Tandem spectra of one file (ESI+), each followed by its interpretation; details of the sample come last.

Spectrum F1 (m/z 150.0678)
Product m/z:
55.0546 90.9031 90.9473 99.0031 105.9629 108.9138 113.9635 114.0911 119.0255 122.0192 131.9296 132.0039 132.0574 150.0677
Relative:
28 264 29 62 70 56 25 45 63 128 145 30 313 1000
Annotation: Mass differences fit H2O to 132.0574, CH5N to 119.0255, HCl to 114.0911. By mass alone: 114.0911 C6H12NO+, 55.0546 C4H7+. Elutes at 184 s.

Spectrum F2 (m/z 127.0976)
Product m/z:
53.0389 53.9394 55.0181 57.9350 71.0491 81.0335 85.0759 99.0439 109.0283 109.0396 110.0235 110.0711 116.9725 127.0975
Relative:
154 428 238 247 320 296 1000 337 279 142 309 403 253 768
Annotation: C5H11N4+; most likely C5H10N4 as [M+H]+. No structure assigned. Elutes at 185 s.

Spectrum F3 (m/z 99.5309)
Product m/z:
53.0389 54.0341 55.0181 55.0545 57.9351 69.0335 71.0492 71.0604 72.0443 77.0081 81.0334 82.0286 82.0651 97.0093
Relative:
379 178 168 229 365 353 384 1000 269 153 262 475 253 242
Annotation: No annotation. Elutes at 185 s.

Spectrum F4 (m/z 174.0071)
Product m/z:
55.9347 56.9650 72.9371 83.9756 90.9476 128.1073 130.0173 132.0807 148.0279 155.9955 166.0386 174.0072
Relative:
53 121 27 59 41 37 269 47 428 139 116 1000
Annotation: Probably not a sample metabolite as such: calcium adduct ion, CaC4H8NO4+. Confidence 0.55. Elutes at 186 s.

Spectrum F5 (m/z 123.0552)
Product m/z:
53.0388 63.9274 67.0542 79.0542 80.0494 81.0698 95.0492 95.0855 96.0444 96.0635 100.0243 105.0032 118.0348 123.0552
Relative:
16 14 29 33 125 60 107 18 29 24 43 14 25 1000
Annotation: C6H7N2O+; most likely C6H6N2O as [M+H]+. No structure assigned. Elutes at 186 s.

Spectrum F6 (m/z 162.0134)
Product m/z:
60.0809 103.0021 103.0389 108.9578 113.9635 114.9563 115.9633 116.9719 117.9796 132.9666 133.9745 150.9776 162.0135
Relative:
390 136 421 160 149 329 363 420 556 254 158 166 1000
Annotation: By mass alone: 103.0021 C3H3O4+. Elutes at 188 s.

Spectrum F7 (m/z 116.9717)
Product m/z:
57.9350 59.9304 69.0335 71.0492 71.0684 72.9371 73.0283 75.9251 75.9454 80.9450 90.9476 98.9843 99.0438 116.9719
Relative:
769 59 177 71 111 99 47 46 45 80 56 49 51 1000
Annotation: Reads as inorganic or metal-containing ion. Confidence 0.80. Elutes at 188 s.

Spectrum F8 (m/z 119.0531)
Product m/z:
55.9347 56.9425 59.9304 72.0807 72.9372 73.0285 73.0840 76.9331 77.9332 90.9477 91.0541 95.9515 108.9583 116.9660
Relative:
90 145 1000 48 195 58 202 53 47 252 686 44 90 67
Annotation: Best ion formula, uncertain: C4H8NO3+. The selected precursor is its M+1 isotope peak. Elutes at 189 s.

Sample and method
Species: Homo sapiens
Material: plasma
Method: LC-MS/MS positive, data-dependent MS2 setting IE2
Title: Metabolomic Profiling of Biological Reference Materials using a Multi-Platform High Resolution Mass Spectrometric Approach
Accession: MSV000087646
